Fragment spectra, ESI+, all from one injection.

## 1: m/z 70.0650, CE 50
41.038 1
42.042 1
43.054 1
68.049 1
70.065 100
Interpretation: Composition C4H8N+; not identified further. Possibly formed in the source. Retention time: 5.6 min.
Assigned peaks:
  41.038: C3H5+ loss of CH3N
  43.054: C3H7+ loss of HCN
  70.065: C4H8N+ (precursor)

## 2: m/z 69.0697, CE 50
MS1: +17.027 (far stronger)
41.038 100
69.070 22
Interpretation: Tentative composition C5H9+. Retention time: 5.6 min.
Assigned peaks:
  41.038: C3H5+ loss of C2H4
  69.070: C5H9+ (precursor)
Candidates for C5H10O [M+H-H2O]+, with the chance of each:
  2-methyl-3-buten-2-ol, C=CC(C)(C)O, p=11%
  PRENOL, CC(C)=CCO, p=4%
  not listed, p=85%

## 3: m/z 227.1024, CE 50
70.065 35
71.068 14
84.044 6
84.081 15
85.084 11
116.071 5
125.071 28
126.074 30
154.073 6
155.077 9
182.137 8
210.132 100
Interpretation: Composition C10H15N2O4+; not identified further. This scan alone may not settle the call. Some main peaks are unassigned, so the spectrum may be mixed. The spectrum may be mixed. Retention time: 5.6 min.

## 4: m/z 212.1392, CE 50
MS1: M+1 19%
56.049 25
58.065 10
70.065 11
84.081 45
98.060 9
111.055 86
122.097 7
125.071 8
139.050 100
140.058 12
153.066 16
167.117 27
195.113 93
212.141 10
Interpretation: Ion C10H18N3O2+, likely [M+H]+ of C10H17N3O2; structure open. Retention time: 5.6 min.
Assigned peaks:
  56.049: C3H6N+
  58.065: C3H8N+
  70.065: C4H8N+
  84.081: C5H10N+
  98.060: C5H8NO+
  111.055: C5H7N2O+
  122.097: C8H12N+ loss of C2H6N2O2
  125.071: C6H9N2O+ loss of C4H9NO
  139.050: C6H7N2O2+ loss of C4H11N
  140.058: C6H8N2O2+•
  153.066: C7H9N2O2+ loss of C3H9N
  167.117: C9H15N2O+ loss of CH3NO
  195.113: C10H15N2O2+ loss of NH3
  212.141: C10H18N3O2+ (precursor)

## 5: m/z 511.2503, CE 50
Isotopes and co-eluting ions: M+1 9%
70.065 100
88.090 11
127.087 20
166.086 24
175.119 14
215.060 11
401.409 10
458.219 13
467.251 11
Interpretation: Ion C22H35N6O8+, likely [M+H]+ of C22H34N6O8; structure open. Likely class: Polypeptides. This scan alone may not settle the call. Retention time: 5.6 min.
Assigned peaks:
  70.065: C4H8N+
  127.087: C6H11N2O+
  166.086: C9H12NO2+
  175.119: C6H15N4O2+
Candidates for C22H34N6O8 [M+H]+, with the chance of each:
  CC(NC(=O)C1CCCN1C(=O)CNC(=O)C1CC(O)CN1C(=O)C1CCCN1C(=O)CN)C(=O)O, p=48%
  not listed, p=52%

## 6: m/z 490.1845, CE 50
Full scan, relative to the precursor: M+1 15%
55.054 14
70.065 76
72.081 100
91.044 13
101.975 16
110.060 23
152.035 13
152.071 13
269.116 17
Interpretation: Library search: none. Formula: undetermined. Small ions: 110.060 C6H8NO+, 72.081 C4H10N+, 70.065 C4H8N+, 55.054 C4H7+. Retention time: 5.6 min.

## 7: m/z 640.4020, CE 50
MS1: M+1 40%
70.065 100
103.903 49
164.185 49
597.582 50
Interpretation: Composition C30H54N7O8+; not identified further. Another ion of the same compound would help confirm this. Some main peaks are unassigned, so the spectrum may be mixed. Retention time: 5.6 min.

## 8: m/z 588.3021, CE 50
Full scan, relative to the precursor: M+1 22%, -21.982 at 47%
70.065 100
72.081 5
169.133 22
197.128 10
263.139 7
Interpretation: [M+H]+ of C29H41N5O8; a weak lead is CC(C)C(NC(=O)C1CCCN1)C(=O)NC(CCC(=O)O)C(=O)N1CCCC1C(=O)NC(Cc1ccccc1)C(=O)O or something close to it. Retention time: 5.6 min.
Assigned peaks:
  70.065: C4H8N+
  72.081: C4H10N+
  169.133: C9H17N2O+
  197.128: C10H17N2O2+
  263.139: C14H19N2O3+
Candidates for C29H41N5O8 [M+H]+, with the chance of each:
  CC(C)C(NC(=O)C1CCCN1)C(=O)NC(CCC(=O)O)C(=O)N1CCCC1C(=O)NC(Cc1ccccc1)C(=O)O, p=39%
  CC(C)C(N)C(=O)N1CCCC1C(=O)NC(CCC(=O)O)C(=O)N1CCCC1C(=O)NC(Cc1ccccc1)C(=O)O (in silico), p=6%
  not listed, p=55%

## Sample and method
Mass spectrometer: Thermo Orbitrap Exploris 240
Run type: pooled QC
This injection: material: Bacterial cells
Title: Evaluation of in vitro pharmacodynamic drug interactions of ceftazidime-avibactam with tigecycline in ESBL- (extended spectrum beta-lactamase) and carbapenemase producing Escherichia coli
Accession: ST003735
